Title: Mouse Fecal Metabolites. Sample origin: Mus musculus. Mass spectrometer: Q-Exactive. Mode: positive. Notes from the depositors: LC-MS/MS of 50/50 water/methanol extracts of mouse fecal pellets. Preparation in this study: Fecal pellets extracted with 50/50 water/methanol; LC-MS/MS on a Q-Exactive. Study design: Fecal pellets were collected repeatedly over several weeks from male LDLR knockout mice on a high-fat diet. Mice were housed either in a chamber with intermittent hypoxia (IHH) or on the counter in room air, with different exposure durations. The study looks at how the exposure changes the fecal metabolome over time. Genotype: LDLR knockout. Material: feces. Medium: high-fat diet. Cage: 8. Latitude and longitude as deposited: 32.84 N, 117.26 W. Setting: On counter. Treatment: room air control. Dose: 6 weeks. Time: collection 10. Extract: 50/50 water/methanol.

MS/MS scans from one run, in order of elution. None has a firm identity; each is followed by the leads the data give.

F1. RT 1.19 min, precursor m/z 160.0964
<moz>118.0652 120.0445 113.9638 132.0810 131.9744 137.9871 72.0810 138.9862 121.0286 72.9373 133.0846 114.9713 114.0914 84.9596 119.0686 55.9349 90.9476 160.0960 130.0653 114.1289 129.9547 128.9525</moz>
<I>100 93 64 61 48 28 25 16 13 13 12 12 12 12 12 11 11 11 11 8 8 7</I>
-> Tentative composition C7H14NO3+. Much of the strong signal is not assigned to this ion.

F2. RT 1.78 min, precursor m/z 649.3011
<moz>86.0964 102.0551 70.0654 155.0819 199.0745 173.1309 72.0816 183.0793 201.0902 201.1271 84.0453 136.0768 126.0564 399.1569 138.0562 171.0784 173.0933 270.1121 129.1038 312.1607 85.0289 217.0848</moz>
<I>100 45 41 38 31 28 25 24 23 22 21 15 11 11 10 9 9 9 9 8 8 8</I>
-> Ion C26H45N6O13+, likely [M+H]+ of C26H44N6O13; structure open. Confidence 0.90.
Fragment ions: 70.0654: C4H8N+; 72.0816: C4H10N+; 84.0453: C4H6NO+; 85.0289: C4H5O2+; 86.0964: C5H12N+; 102.0551: C4H8NO2+; 136.0768: C8H10NO+; 138.0562: C7H8NO2+; 155.0819: C7H11N2O2+; 173.0933: C7H13N2O3+; 199.0745: C13H11O2+; 201.0902: C13H13O2+; 201.1271: C14H17O+; 270.1121: C16H16NO3+; 312.1607: C19H22NO3+

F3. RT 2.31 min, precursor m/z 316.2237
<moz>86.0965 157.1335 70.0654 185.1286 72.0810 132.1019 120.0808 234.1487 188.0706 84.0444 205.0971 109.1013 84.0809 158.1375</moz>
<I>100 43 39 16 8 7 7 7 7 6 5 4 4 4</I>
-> Ion C15H30N3O4+, likely [M+H]+ of C15H29N3O4; structure open. This scan alone may not settle the call. Confidence 0.90.
Fragment ions: 70.0654: C4H8N+; 72.0810: C4H10N+; 84.0444: C4H6NO+; 84.0809: C5H10N+; 86.0965: C5H12N+; 109.1013: C8H13+; 120.0808: C8H10N+; 132.1019: C6H14NO2+; 157.1335: C8H17N2O+; 185.1286: C9H17N2O2+; 234.1487: C14H20NO2+ (CH10N2O2 lost)

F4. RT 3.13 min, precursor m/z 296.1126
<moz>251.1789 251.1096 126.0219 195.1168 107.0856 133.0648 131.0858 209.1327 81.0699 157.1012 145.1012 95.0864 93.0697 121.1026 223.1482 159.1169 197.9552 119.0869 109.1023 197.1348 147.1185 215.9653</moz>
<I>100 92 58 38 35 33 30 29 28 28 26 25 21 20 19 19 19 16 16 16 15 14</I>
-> Small ions: 157.1012 C12H13+, 145.1012 C11H13+, 131.0858 C10H11+, 109.1023 C8H13+, 107.0856 C8H11+, 95.0864 C7H11+, 93.0697 C7H9+, 81.0699 C6H9+.

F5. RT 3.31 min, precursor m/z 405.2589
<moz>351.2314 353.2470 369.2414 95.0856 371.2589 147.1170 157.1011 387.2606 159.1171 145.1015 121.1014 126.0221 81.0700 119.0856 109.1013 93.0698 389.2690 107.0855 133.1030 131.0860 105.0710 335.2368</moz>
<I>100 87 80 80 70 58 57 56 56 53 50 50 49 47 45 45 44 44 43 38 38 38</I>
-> Small ions: 159.1171 C12H15+, 157.1011 C12H13+, 147.1170 C11H15+, 145.1015 C11H13+, 131.0860 C10H11+, 121.1014 C9H13+, 119.0856 C9H11+, 109.1013 C8H13+, 107.0855 C8H11+, 105.0710 C8H9+, 95.0856 C7H11+, 93.0698 C7H9+, 81.0700 C6H9+.

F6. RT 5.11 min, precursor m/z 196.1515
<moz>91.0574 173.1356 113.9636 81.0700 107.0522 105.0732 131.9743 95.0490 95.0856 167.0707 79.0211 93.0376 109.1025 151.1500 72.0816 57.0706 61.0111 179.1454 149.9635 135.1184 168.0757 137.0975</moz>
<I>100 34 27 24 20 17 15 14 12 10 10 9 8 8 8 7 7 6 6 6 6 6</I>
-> Unknown.

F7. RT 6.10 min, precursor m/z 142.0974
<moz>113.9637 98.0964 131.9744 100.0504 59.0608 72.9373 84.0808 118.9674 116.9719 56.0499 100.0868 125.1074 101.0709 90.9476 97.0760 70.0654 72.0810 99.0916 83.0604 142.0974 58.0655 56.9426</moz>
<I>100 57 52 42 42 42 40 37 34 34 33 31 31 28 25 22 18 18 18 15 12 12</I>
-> Ion formula C6H12N3O+; adduct and structure open.

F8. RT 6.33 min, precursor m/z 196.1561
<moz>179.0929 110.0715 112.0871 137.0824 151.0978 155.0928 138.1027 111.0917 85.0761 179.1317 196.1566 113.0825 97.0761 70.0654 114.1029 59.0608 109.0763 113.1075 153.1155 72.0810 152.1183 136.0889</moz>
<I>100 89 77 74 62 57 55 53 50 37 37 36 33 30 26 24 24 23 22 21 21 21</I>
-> Tentative composition C9H18N5+. Confidence 0.88.
Fragment ions: 59.0608: C2H7N2+; 70.0654: C4H8N+; 72.0810: C4H10N+; 85.0761: C4H9N2+; 97.0761: C5H9N2+ (C4H9N3 lost); 109.0763: C6H9N2+ (C3H9N3 lost); 110.0715: C5H8N3+ (C4H10N2 lost); 111.0917: C6H11N2+ (C3H7N3 lost); 112.0871: C5H10N3+ (C4H8N2 lost); 113.0825: C4H9N4+ (C5H9N lost); 113.1075: C6H13N2+ (C3H5N3 lost); 114.1029: C5H12N3+ (C4H6N2 lost); 137.0824: C6H9N4+ (C3H9N lost); 138.1027: C7H12N3+ (C2H6N2 lost); 151.0978: C7H11N4+ (C2H7N lost); 152.1183: C8H14N3+ (CH4N2 lost); 196.1566: C9H18N5+ precursor

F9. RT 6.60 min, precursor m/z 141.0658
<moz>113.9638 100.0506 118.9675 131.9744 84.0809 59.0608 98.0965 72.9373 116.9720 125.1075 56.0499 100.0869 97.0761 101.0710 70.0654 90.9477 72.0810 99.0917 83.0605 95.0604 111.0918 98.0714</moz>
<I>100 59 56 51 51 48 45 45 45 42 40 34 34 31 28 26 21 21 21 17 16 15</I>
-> Tentative composition C6H9N2O2+. This scan alone may not settle the call. Much of the strong signal is not assigned to this ion.

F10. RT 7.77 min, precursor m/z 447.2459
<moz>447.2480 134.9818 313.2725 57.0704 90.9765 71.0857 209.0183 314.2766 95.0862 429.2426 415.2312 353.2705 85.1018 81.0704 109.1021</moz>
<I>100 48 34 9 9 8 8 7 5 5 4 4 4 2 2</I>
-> [M+Na]+ of C20H41O7P; a weak lead is CCCCCCCCCCCCCCCC(=O)OCC(O)COP(=O)(O)OC or something close to it. Class: Glycerophospholipids. Confidence 0.56.
Fragment ions: 57.0704: C4H9+; 71.0857: C5H11+; 81.0704: C6H9+; 85.1018: C6H13+; 95.0862: C7H11+; 109.1021: C8H13+; 134.9818: CH5NaO4P+; 209.0183: C4H11NaO6P+; 313.2725: C19H37O3+; 447.2480: C20H41NaO7P+ precursor
Chance of each structure for C20H41O7P [M+Na]+: 0.56 CCCCCCCCCCCCCCCC(=O)OCC(O)COP(=O)(O)OC; 0.05 CCCCCCCCCCCCCCCC(=O)OC(CO)COP(=O)(O)OC (in silico); 0.39 other
